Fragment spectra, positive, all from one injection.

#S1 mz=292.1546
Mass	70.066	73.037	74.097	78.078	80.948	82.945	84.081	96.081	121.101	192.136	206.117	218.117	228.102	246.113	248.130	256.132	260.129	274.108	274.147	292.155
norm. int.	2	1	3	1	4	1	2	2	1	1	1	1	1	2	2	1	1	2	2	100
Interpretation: The ion is C16H22NO4+. This scan alone may not settle the call. Elutes at 58 s.

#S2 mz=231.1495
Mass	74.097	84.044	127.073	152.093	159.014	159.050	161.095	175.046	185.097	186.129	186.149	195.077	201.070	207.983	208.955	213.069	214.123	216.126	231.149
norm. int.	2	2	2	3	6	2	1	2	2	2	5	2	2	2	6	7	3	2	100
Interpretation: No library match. No confident formula. Losses from the precursor: NH3 to 214.123, CH3NO to 186.129. Fragments with one fitting formula: 84.044 C4H6NO+. Elutes at 61 s.

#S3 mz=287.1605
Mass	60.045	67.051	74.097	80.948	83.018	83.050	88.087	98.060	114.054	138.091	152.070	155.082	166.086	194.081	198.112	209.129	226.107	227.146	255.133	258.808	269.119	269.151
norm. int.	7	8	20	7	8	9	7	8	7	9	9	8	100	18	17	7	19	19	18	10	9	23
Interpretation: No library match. Formula candidates: C13H23N2O5+ 0.85. If right, neutral C13H22N2O5, [M+H]+. Assuming C13H23N2O5+: main product ions: 269.151 C13H21N2O4+, 226.107 C11H16NO4+, 209.129 C11H17N2O2+, 198.112 C10H16NO3+, 194.081 C10H12NO3+, 166.086 C9H12NO2+, 155.082 C7H11N2O2+, 152.070 C8H10NO2+, 138.091 C8H12NO+, 114.054 C5H8NO2+, 98.060 C5H8NO+, 83.050 C5H7O+, 74.097 C4H12N+, 60.045 C2H6NO+. Losses from the precursor: H2O to 269.151. Elutes at 60 s.

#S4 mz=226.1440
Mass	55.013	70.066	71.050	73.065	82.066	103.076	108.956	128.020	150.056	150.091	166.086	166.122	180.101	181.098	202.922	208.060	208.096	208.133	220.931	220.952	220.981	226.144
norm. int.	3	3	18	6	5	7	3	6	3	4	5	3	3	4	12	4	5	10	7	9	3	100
ion	-	C4H8N+	C4H7O+	C4H9O+	C5H8N+	C5H11O2+	-	-	-	C9H12NO+ loss of C3H8O2	C9H12NO2+ loss of C3H8O	C10H16NO+ loss of C2H4O2	-	-	-	-	-	C12H18NO2+ loss of H2O	-	-	-	C12H20NO3+ precursor
Interpretation: Ion C12H20NO3+, likely [M+H]+ of C12H19NO3; structure open. Elutes at 58 s.

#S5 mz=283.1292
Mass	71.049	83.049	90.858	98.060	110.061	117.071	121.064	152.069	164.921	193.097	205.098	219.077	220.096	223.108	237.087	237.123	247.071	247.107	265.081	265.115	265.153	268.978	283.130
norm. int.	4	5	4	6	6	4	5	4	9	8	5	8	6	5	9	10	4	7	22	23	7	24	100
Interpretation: Tentative composition C13H19N2O5+. This scan alone may not settle the call. Elutes at 57 s.

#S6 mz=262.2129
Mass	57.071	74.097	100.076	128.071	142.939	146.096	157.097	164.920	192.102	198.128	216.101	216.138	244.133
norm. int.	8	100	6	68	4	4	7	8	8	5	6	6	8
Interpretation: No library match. No confident formula. Fragments with one fitting formula: 100.076 C5H10NO+, 74.097 C4H12N+. Elutes at 60 s.

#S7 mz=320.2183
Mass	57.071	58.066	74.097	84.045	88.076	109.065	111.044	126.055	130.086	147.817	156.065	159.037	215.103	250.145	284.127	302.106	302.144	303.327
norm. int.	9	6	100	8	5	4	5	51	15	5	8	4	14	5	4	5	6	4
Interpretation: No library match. Formula candidates: C14H30N3O5+ 0.26. Fragments with one fitting formula: 130.086 C6H12NO2+, 126.055 C6H8NO2+, 111.044 C6H7O2+, 84.045 C4H6NO+, 74.097 C4H12N+, 58.066 C3H8N+. Elutes at 59 s.

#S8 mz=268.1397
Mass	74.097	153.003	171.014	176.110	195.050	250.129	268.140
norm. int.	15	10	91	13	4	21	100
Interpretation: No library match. No confident formula. Losses from the precursor: H2O to 250.129. Fragments with one fitting formula: 74.097 C4H12N+. Elutes at 61 s.

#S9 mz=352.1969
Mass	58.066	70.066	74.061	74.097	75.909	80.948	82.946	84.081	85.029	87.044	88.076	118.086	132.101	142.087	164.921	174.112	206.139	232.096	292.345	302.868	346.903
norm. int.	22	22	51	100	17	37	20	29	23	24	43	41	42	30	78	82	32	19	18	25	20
ion	C3H8N+	C4H8N+	C3H8NO+	C4H12N+	-	-	-	C5H10N+	C4H5O2+	C4H7O2+	C4H10NO+	C5H12NO2+	C6H14NO2+	C7H12NO2+	-	C8H16NO3+	C9H20NO4+	-	-	-	-
Interpretation: Ion C15H30NO8+, likely [M+H]+ of C15H29NO8; structure open. Elutes at 54 s.
Ranked candidates for C15H29NO8 [M+H]+: 10% COC1OC(C)C(OC2OC(C)C(O)C(O)C2O)C(N(C)C)C1O (in silico) | 3% COC1OC(C)C(O)C(O)C1OC1OC(C)C(O)C(N(C)C)C1O (in silico) | 87% not listed

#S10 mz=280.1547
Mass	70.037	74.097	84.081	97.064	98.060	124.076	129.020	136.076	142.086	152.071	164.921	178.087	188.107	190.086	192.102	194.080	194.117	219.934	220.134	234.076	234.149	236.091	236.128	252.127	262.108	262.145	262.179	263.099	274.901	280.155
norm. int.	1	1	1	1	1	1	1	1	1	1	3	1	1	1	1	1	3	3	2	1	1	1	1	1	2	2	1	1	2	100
ion	-	C4H12N+	C5H10N+	C6H9O+	C5H8NO+	C7H10NO+	-	C8H10NO+	C7H12NO2+	C8H10NO2+	-	C10H12NO2+	C12H14NO+ loss of C3H8O3	C11H12NO2+ loss of C4H10O2	C11H14NO2+ loss of C4H8O2	-	C11H16NO2+ loss of C4H6O2	-	C13H18NO2+ loss of C2H4O2	-	C14H20NO2+ loss of CH2O2	-	C13H18NO3+ loss of C2H4O	-	-	C15H20NO3+ loss of H2O	-	-	-	C15H22NO4+ precursor
Interpretation: Tentative composition C15H22NO4+. Elutes at 58 s.

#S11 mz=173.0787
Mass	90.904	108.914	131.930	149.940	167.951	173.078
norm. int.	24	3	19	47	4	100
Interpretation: Tentative composition C6H14NaO4+. Elutes at 57 s.

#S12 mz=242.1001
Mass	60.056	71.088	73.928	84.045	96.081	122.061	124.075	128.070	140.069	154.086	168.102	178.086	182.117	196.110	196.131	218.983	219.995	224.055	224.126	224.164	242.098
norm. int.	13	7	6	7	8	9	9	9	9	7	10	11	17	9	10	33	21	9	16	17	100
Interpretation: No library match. No confident formula. Fragments with one fitting formula: 96.081 C6H10N+, 84.045 C4H6NO+. Elutes at 61 s.

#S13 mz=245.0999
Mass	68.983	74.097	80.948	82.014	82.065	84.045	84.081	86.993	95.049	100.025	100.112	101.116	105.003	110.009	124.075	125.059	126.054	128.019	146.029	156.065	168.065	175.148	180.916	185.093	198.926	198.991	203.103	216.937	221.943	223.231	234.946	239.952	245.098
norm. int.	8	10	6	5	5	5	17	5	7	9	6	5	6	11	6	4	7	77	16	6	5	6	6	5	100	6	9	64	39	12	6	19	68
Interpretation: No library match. No confident formula. Fragments with one fitting formula: 95.049 C6H7O+, 84.081 C5H10N+, 84.045 C4H6NO+, 74.097 C4H12N+. Elutes at 55 s.

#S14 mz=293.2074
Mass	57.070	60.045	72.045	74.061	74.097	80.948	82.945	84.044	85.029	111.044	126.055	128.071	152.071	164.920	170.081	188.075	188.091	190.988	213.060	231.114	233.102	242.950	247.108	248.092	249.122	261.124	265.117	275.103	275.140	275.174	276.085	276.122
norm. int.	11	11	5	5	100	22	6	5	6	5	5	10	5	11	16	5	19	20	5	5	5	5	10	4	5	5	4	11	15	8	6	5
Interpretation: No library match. Formula candidates: C13H29N2O5+ 0.11. Fragments with one fitting formula: 85.029 C4H5O2+, 74.097 C4H12N+, 74.061 C3H8NO+, 72.045 C3H6NO+, 60.045 C2H6NO+, 57.070 C4H9+. Elutes at 55 s.

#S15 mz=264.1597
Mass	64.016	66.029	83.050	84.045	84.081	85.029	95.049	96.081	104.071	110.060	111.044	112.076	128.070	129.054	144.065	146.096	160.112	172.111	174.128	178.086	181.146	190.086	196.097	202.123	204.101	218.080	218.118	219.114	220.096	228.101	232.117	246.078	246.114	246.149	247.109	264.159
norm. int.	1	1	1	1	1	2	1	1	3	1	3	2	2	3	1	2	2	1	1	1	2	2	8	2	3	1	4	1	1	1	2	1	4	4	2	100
ion	-	-	C5H7O+	C4H6NO+	C5H10N+	C4H5O2+	C6H7O+	C6H10N+	C4H10NO2+	C6H8NO+	C6H7O2+	C6H10NO+	C6H10NO2+	C6H9O3+	-	C10H12N+	C11H14N+	-	C12H16N+ loss of C3H6O3	-	-	C11H12NO2+ loss of C4H10O	C10H14NO3+ loss of C5H8	C13H16NO+ loss of C2H6O2	-	-	C13H16NO2+ loss of C2H6O	-	-	-	-	-	-	C15H20NO2+ loss of H2O	-	C15H22NO3+ precursor
Interpretation: Tentative composition C15H22NO3+. Elutes at 60 s.

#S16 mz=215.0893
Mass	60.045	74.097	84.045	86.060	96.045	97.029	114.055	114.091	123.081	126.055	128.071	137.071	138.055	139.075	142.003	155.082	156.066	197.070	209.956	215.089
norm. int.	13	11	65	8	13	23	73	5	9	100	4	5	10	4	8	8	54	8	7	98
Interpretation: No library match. No confident formula. Fragments with one fitting formula: 156.066 C7H10NO3+, 155.082 C7H11N2O2+, 138.055 C7H8NO2+, 96.045 C5H6NO+, 86.060 C4H8NO+, 84.045 C4H6NO+. Elutes at 58 s.

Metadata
Source given for the study: environmental samples
MS platform: Q Exactive
Run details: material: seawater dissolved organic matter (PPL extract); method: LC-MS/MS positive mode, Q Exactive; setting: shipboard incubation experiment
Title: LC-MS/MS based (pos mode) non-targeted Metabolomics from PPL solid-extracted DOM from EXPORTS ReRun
